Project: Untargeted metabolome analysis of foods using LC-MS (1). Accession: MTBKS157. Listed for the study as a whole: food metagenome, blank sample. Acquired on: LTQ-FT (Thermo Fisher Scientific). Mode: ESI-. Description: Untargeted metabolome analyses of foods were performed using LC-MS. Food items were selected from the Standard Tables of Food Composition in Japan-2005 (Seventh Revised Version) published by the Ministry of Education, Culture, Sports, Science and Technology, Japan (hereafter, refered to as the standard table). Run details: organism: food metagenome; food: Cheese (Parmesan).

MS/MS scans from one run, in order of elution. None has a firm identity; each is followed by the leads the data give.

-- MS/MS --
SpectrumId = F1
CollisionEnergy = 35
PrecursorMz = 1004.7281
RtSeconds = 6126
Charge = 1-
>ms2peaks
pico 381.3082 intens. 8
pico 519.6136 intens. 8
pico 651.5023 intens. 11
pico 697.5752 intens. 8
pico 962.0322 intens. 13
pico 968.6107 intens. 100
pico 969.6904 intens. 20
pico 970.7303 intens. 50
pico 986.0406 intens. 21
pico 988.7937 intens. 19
Best ion formula, uncertain: C54H102NO15-. Much of the strong signal is not assigned to this ion.

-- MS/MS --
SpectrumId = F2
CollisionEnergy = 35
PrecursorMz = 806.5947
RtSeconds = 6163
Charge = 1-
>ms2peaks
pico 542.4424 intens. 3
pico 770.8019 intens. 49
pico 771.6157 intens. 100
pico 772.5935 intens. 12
Best ion formula, uncertain: C43H85NO10P-. Much of the strong signal is not assigned to this ion.

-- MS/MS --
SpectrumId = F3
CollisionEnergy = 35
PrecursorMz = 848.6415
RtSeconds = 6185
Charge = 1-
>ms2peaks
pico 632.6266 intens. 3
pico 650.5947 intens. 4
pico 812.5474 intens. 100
Best ion formula, uncertain: C46H91NO10P-. Much of the strong signal is not assigned to this ion.

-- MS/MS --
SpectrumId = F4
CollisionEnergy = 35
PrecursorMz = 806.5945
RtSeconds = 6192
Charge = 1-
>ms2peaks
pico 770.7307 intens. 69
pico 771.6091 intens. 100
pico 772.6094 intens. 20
Best ion formula, uncertain: C43H85NO10P-. Much of the strong signal is not assigned to this ion.

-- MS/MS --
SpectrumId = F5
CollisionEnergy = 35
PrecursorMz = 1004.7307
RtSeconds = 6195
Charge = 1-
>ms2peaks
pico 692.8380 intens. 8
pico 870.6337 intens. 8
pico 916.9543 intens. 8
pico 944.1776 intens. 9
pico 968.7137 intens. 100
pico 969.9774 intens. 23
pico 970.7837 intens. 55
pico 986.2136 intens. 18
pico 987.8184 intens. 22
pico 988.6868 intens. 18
A weak lead: Hex2Cer 41:1;O2, C53H101NO13, [M+HCOO]-. Much of the strong signal is not assigned to this ion.

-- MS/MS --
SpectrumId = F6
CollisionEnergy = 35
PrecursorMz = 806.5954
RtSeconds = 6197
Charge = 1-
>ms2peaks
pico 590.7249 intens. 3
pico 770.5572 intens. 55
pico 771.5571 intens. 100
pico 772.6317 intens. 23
A weak lead: PC 33:0, C41H82NO8P, [M+CH3COO]-.
Peak assignments: 771.5571 C43H80O9P-

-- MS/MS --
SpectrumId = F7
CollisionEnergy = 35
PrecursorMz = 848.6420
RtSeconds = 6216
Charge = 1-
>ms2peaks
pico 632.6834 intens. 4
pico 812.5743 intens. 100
Best ion formula, uncertain: C46H91NO10P-. Much of the strong signal is not assigned to this ion.

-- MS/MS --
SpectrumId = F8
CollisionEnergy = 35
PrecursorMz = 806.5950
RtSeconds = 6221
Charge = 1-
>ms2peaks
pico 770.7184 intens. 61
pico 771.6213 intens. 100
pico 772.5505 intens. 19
Best ion formula, uncertain: C43H85NO10P-. Much of the strong signal is not assigned to this ion.
